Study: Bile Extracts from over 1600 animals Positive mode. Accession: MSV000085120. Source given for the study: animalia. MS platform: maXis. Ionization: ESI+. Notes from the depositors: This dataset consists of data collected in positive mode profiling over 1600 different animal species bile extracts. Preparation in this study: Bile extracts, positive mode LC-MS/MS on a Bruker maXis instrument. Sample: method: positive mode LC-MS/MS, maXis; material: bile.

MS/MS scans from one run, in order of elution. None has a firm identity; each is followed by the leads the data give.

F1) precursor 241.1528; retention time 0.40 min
strong (>30%): 241.1527 [C12H21N2O3+ (precursor)]
medium (5-30%): 196.0959 [C10H14NO3+ (loss of C2H7N)]
weak (<5%): 109.0724 121.0578 128.1030 135.0872 144.1006 [C7H14NO2+ (loss of C5H7NO)] 149.1032 168.0944 179.1184 191.1193 197.0993 213.1589 [C11H21N2O2+ (loss of CO)] 223.1431 [C12H19N2O2+ (loss of H2O)]
Call: The ion is C12H21N2O3+. This scan alone may not settle the call. Confidence 0.93.

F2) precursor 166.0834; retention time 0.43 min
strong (>30%): 103.0498 120.0771 [C6H11NNa+ (loss of CH2O2)]
medium (5-30%): 104.0531 109.0704 121.0789
weak (<5%): 140.0261
Call: Likely formula C7H13NO2 ([M+Na]+, ion C7H13NNaO2+). This ion alone may not settle the call. Confidence 0.76.

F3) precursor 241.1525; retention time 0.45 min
strong (>30%): 241.1525 [C12H21N2O3+ (precursor)]
medium (5-30%): 149.1042 196.0946 [C10H14NO3+ (loss of C2H7N)]
weak (<5%): 121.0584 [C3H9N2O3+] 128.1024 135.0868 136.0942 163.1200 168.1004 [C9H14NO2+ (loss of C3H7NO)] 179.1121 191.1150 [C11H15N2O+ (loss of CH6O2)] 197.0985 209.1262 [C11H17N2O2+ (loss of CH4O)] 213.1583 [C11H21N2O2+ (loss of CO)]
Call: Ion formula probably C12H21N2O3+. This scan alone may not settle the call. Confidence 0.84.

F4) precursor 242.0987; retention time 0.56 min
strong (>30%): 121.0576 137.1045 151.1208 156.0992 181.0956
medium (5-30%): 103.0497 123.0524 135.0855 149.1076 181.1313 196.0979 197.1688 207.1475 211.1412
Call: Ion formula probably C9H17NNaO5+. This ion alone may not settle the call.

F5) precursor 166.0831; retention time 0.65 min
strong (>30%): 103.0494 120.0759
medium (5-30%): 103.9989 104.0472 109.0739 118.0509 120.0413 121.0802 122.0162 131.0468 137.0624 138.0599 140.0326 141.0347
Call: Precursor loses CH2O2 to 120.0759. Ranked ion formulas (unconfirmed): C4H12N3O4+, score 0.11. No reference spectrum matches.

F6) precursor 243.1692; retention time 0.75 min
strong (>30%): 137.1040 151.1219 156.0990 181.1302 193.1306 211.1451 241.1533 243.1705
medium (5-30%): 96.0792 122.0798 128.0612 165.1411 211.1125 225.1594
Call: Low-mass fragments fit 151.1219 C9H15N2+, 122.0798 C4H12NO3+. No formula scored well. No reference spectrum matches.

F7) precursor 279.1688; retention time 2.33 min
strong (>30%): 146.0930 233.1661 279.1681 [C15H23N2O3+ (precursor)]
medium (5-30%): 120.0787 [C8H10N+] 121.0625 [C8H9O+] 130.0594 146.0569 147.0879 156.0768 174.0909 [C11H12NO+] 192.0982 201.0468 220.1057 234.1623
Call: Likely formula C15H22N2O3 ([M+H]+, ion C15H23N2O3+). This scan alone may not settle the call. Confidence 0.79.

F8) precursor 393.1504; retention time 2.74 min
strong (>30%): 216.0862 240.0856 300.1063 [C14H14N5O3+ (loss of C2H7NO3)]
medium (5-30%): 204.0850 217.0901 230.1025 [C11H12N5O+] 241.0917 246.0967 268.0809 272.1106 301.1083
weak (<5%): 218.0982 231.1030 258.0948
Call: Tentatively COC(=O)NC(C(=O)OC)C(O)Cc1c(C)nc2n(C)c3nc[nH]c3c(=O)n12 (C16H20N6O6, [M+H]+). Class: Carboxylic acids and derivatives. Confidence 0.65.
Possible structures for C16H20N6O6 [M+H]+ (probability): COC(=O)NC(C(=O)OC)C(O)Cc1c(C)nc2n(C)c3nc[nH]c3c(=O)n12, p=65%; COC(=O)NC(CC(O)c1c(C)nc2n(C)c3nc[nH]c3c(=O)n12)C(=O)OC (in silico), p=3%; none of these, p=32%

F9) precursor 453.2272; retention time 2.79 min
strong (>30%): 184.0574 [C8H10NO4+] 241.0795 [C10H13N2O5+] 241.1419 [C13H21O4+]
medium (5-30%): 116.0668 126.0162 [C5H4NO3+] 138.0550 [C7H8NO2+] 139.1077 185.0606 242.0880 264.1258 [C11H22NO4S+] 327.2258 [C17H31N2O4+] 328.2078 [C17H30NO5+] 453.2212 [C19H37N2O8S+ (precursor)]
weak (<5%): 239.1289 [C10H23O4S+]
Call: Ion formula probably C19H37N2O8S+. This scan alone may not settle the call. Confidence 0.69.
Possible structures for C19H36N2O8S [M+H]+ (probability): C[N+](C)(C)CC(CC(=O)[O-])OC(=O)CCCCCCCCC(=O)NCCS(=O)(=O)O (in silico), p=13%; none of these, p=87%

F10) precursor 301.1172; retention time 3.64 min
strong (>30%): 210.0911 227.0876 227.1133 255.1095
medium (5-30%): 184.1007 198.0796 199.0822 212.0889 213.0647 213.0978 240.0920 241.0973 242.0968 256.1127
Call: Likely formula C16H16N2O4 ([M+H]+, ion C16H17N2O4+).

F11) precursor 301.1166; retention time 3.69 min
strong (>30%): 213.1013 [C13H13N2O+ (loss of C3H4O3)] 226.0715 241.0939 [C14H13N2O2+ (loss of C2H4O2)] 255.1086 [C15H15N2O2+ (loss of CH2O2)]
medium (5-30%): 198.0775 212.0948 225.0632 [C13H9N2O2+ (loss of C3H8O2)] 227.0827 227.1136 229.0897 240.0870 242.1009 270.2062 283.1062 [C16H15N2O3+ (loss of H2O)]
Call: Likely formula C16H16N2O4 ([M+H]+, ion C16H17N2O4+). This scan alone may not settle the call. Confidence 0.90.

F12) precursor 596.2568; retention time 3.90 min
strong (>30%): 126.0195 [C2H8NO3S+] 227.1411 [C16H19O+] 319.2402 337.2495 [C24H33O+] 462.2683 463.2708 480.2702 554.2454 572.2488
medium (5-30%): 148.0039 [C4H6NO3S+] 199.1445 213.1631 [C16H21+] 338.2567 555.2398
Call: Tentatively 3-Sulfocholyltaurine, CC(CCC(=O)NCCS(=O)(=O)O)C1CCC2C3C(O)CC4CC(OS(=O)(=O)O)CCC4(C)C3CC(O)C12C or a related isomer (C26H45NO10S2, [M+H]+). Class: Steroids and steroid derivatives. Confidence 0.51.
Possible structures for C26H45NO10S2 [M+H]+ (probability): 3-Sulfocholyltaurine, CC(CCC(=O)NCCS(=O)(=O)O)C1CCC2C3C(O)CC4CC(OS(=O)(=O)O)CCC4(C)C3CC(O)C12C, p=19%; none of these, p=81%

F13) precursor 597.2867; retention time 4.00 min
strong (>30%): 464.2803 465.2853
medium (5-30%): 126.0181 [C5H4NO3+] 175.1440 [C8H19N2O2+] 201.1619 [C15H21+] 208.0617 [C7H14NO4S+] 215.1774 [C16H23+] 321.2535 339.2674 466.2823
weak (<5%): 288.1255 302.1412 340.2694 382.2032
Call: Likely Taurochenodeoxycholic acid 3-sulfate, CC(CCC(=O)NCCS(=O)(=O)O)C1CCC2C3C(O)CC4CC(OS(=O)(=O)O)CCC4(C)C3CCC12C or a close isomer (C26H45NO9S2, [M+NH4]+). Class: Steroids and steroid derivatives. Confidence 0.88.
Possible structures for C26H45NO9S2 [M+NH4]+ (probability): Taurochenodeoxycholic acid 3-sulfate, CC(CCC(=O)NCCS(=O)(=O)O)C1CCC2C3C(O)CC4CC(OS(=O)(=O)O)CCC4(C)C3CCC12C, p=37%; Taurochenodeoxycholic acid 7-sulfate, CC(CCC(=O)NCCS(=O)(=O)O)C1CCC2C3C(OS(=O)(=O)O)CC4CC(O)CCC4(C)C3CCC12C, p=12%; taurodeoxycholic acid 3-sulfate, CC(CCC(=O)NCCS(=O)(=O)O)C1CCC2C3CCC4CC(OS(=O)(=O)O)CCC4(C)C3CC(O)C12C, p=9%; none of these, p=42%

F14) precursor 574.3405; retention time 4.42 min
strong (>30%): 199.1474 [C15H19+] 377.2780 [C27H37O+] 502.2986 503.3011
medium (5-30%): 126.0173 [C5H4NO3+] 159.1155 [C12H15+] 161.1315 [C12H17+] 187.1463 [C14H19+] 213.1621 [C16H21+] 253.1914 [C19H25+] 349.2919 378.2864 504.2983 [C25H46NO7S+ (loss of C4H6O)] 520.3065 [C29H46NO5S+ (loss of 3 H2O)]
Call: Likely formula C29H51NO8S ([M+H]+, ion C29H52NO8S+). Class: Steroids and steroid derivatives. Confidence 0.91.

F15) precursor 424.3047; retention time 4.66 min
strong (>30%): 271.1671 335.2350 [C24H31O+ (loss of H11NO4)] 353.2452 [C24H33O2+ (loss of H9NO3)] 371.2550 [C24H35O3+ (loss of 2 H2O + NH3)]
medium (5-30%): 209.1304 [C16H17+] 225.1617 [C17H21+] 227.1410 [C16H19O+] 235.1453 245.1514 253.1554 297.1833 317.2241 336.2377 354.2488
Call: Tentatively 7-Ketodeoxycholic acid, CC(CCC(=O)O)C1CCC2C3C(=O)CC4CC(O)CCC4(C)C3CC(O)C12C (C24H38O5, [M+NH4]+). Class: Steroids and steroid derivatives. Confidence 0.66.
Possible structures for C24H38O5 [M+NH4]+ (probability): 7-Ketodeoxycholic acid, CC(CCC(=O)O)C1CCC2C3C(=O)CC4CC(O)CCC4(C)C3CC(O)C12C, p=66%; none of these, p=34%

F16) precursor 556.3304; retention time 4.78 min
strong (>30%): 267.2055 377.2827 502.2978 [C29H44NO4S+ (loss of 3 H2O)] 503.3009
medium (5-30%): 159.1140 213.1620 [C16H21+] 225.1627 [C17H21+] 239.1764 [C18H23+] 251.1762 [C19H23+] 253.1930 [C19H25+] 349.2864 378.2834 475.3412 [C29H47O5+ (loss of H3NO2S)] 504.3086
Call: Likely formula C29H49NO7S ([M+H]+, ion C29H50NO7S+). Class: Steroids and steroid derivatives. Confidence 0.75.
Possible structures for C29H49NO7S [M+H]+ (probability): CC(=CCCC(C)C1CCC2C3C(O)CC4CC(O)CCC4(C)C3CC(O)C12C)C(=O)NCCS(=O)(=O)O (in silico), p=12%; none of these, p=88%

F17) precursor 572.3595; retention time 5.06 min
strong (>30%): 213.1621 [C16H21+] 253.1916 [C19H25+] 393.3085 [C28H41O+] 502.2950 [C29H44NO4S+ (loss of CH10O3)] 518.3304 519.3303 [C27H51O7S+ (loss of C3H3N)]
medium (5-30%): 145.0979 159.1138 227.1744 236.0515 241.1927 [C18H25+] 255.2101 264.1154 281.2252
Call: Likely formula C30H53NO7S ([M+H]+, ion C30H54NO7S+). Class: Steroids and steroid derivatives. This scan alone may not settle the call. Confidence 0.78.

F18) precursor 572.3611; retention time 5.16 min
strong (>30%): 253.1943 264.1260 [C11H22NO4S+] 393.3119 518.3284 [C30H48NO4S+ (loss of 3 H2O)] 519.3279 [C27H51O7S+ (loss of C3H3N)]
medium (5-30%): 126.0164 [C5H4NO3+] 145.0958 159.1131 199.1483 [C12H23S+] 213.1614 [C16H21+] 227.1747 255.2094 [C19H27+] 365.3159 [C27H41+] 394.3166
Call: Likely formula C30H53NO7S ([M+H]+, ion C30H54NO7S+). Class: Steroids and steroid derivatives. This scan alone may not settle the call. Confidence 0.81.
Possible structures for C30H53NO7S [M+H]+ (probability): CC(CCC(C)C1CCC2C3C(O)CC4CC(O)CCC4(C)C3CC(O)C12C)C(C)C(=O)NCCS(=O)(=O)O (in silico), p=10%; CC(C)C(CCC(C)C1CCC2C3C(O)CC4CC(O)CCC4(C)C3CC(O)C12C)C(=O)NCCS(=O)(=O)O (in silico), p=3%; none of these, p=87%

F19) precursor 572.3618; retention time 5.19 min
strong (>30%): 145.0969 159.1130 213.1620 [C16H21+] 253.1890 255.2073 [C19H27+] 264.1245 [C11H22NO4S+] 393.3185 394.3164 503.2808 518.3290 [C30H48NO4S+ (loss of 3 H2O)] 519.3358
medium (5-30%): 126.0160 201.1635 [C15H21+] 519.2933
Call: Likely formula C30H53NO7S ([M+H]+, ion C30H54NO7S+). Class: Steroids and steroid derivatives. This scan alone may not settle the call. Confidence 0.80.
Possible structures for C30H53NO7S [M+H]+ (probability): CC(CCC(C)C1CCC2C3C(O)CC4CC(O)CCC4(C)C3CC(O)C12C)C(C)C(=O)NCCS(=O)(=O)O (in silico), p=10%; CC(C)C(CCC(C)C1CCC2C3C(O)CC4CC(O)CCC4(C)C3CC(O)C12C)C(=O)NCCS(=O)(=O)O (in silico), p=3%; none of these, p=87%

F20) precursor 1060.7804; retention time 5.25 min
strong (>30%): 468.3477 [C23H50NO8+] 486.3547 [C30H48NO4+] 504.3100 504.3648 [C30H50NO5+] 522.3773
medium (5-30%): 337.2544 [C17H37O6+] 469.3359 470.3524 487.3502 505.3733 523.3636 544.3501 578.3226 578.3526
Call: Likely Leucocholic acid, CC(C)CC(NC(=O)CCC(C)C1CCC2C3C(O)CC4CC(O)CCC4(C)C3CC(O)C12C)C(=O)O or a close isomer (C30H51NO6, [2M+NH4]+). Class: Steroids and steroid derivatives. This ion alone may not settle the call. Confidence 0.71.

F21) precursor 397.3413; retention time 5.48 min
strong (>30%): 305.2928 [C20H37N2+ (loss of C3H8O3)] 365.3148 [C22H41N2O2+ (loss of CH4O)] 397.3403 [C23H45N2O3+ (precursor)]
medium (5-30%): 291.2771 [C19H35N2+] 306.2973 319.3081 [C21H39N2+ (loss of C2H6O3)] 335.3047 [C21H39N2O+ (loss of C2H6O2)] 347.3035 [C22H39N2O+ (loss of CH6O2)] 348.3083 361.3211 [C23H41N2O+ (loss of 2 H2O)] 366.3188 379.3304 [C23H43N2O2+ (loss of H2O)]
weak (<5%): 349.3154 [C22H41N2O+ (loss of CH4O2)] 380.3257
Call: Likely formula C23H44N2O3 ([M+H]+, ion C23H45N2O3+). Class: Carboxylic acids and derivatives. This scan alone may not settle the call. Confidence 0.84.

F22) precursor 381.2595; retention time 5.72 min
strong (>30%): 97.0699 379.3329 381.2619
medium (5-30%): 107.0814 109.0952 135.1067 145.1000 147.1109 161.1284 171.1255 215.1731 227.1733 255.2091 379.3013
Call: Low-mass fragments fit 147.1109 C6H15N2O2+, 145.1000 C11H13+. No formula scored well. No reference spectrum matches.

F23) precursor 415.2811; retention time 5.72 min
strong (>30%): 145.0984 213.1618 [C16H21+] 397.3073 398.3112
medium (5-30%): 133.0967 147.1108 159.1131 173.1295 199.1453 227.1756 254.1999 255.2074 413.2621 415.2795 [C24H40NaO4+ (precursor)]
Call: The ion is C24H40NaO4+. Class: Steroids and steroid derivatives. Confidence 1.00.

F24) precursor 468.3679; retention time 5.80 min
strong (>30%): 397.3069 [C27H41O2+ (loss of H9NO3)]
medium (5-30%): 145.0929 147.1148 [C11H15+] 149.1266 159.1165 [C12H15+] 161.1316 [C12H17+] 213.1616 [C16H21+] 215.1766 [C16H23+] 227.1768 [C17H23+] 255.2108 287.2007 289.2171 398.3101 415.3211
Call: Likely trihydroxycholestanoic acid, CC(CCCC(C)C1CCC2C3C(O)CC4CC(O)CCC4(C)C3CC(O)C12C)C(=O)O or a close isomer (C27H46O5, [M+NH4]+). Class: Steroids and steroid derivatives. Confidence 0.84.
Possible structures for C27H46O5 [M+NH4]+ (probability): trihydroxycholestanoic acid, CC(CCCC(C)C1CCC2C3C(O)CC4CC(O)CCC4(C)C3CC(O)C12C)C(=O)O, p=26%; CCCC1C(O)C2C(CC(O)C3(C)C(C(C)CCC(=O)O)CCC23)C2(C)CCC(O)CC12, p=6%; CC(CCCC(C)C1CC(O)C2C3C(O)CC4CC(O)CCC4(C)C3CCC12C)C(=O)O, p=5%; CCC1C(O)C2C(CC(O)C3(C)C(C(C)CC(C)C(=O)O)CCC23)C2(C)CCC(O)CC12, p=5%; none of these, p=58%

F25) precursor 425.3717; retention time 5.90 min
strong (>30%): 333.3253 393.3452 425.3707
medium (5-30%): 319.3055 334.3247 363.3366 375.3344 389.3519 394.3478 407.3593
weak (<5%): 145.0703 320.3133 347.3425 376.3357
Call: Precursor loses H2O to 407.3593, CH4O to 393.3452. Ranked ion formulas (unconfirmed): C25H49N2O3+, score 0.86. If right, neutral C25H48N2O3, [M+H]+. Under C25H49N2O3+: assigned ions: 407.3593 C25H47N2O2+, 393.3452 C24H45N2O2+, 389.3519 C25H45N2O+, 375.3344 C24H43N2O+, 363.3366 C23H43N2O+, 333.3253 C22H41N2+, 319.3055 C21H39N2+. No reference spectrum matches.

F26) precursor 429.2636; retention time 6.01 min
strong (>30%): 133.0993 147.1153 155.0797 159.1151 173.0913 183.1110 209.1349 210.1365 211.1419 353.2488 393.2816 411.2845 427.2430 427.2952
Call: Precursor loses HCl to 393.2816. Low-mass fragments fit 147.1153 C11H15+. No formula scored well. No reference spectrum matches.

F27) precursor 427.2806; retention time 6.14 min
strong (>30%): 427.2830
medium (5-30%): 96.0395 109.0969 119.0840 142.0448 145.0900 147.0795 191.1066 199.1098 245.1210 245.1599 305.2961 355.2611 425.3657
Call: No formula scored well. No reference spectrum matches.

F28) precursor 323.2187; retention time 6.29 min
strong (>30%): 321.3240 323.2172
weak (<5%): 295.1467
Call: Ion formula probably C19H31O4+. This scan alone may not settle the call. Much of the strong signal is not assigned to this ion.

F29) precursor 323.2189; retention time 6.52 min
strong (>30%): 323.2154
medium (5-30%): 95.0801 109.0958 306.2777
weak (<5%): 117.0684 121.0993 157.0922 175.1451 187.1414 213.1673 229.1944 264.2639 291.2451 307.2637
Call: No formula scored well. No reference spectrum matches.
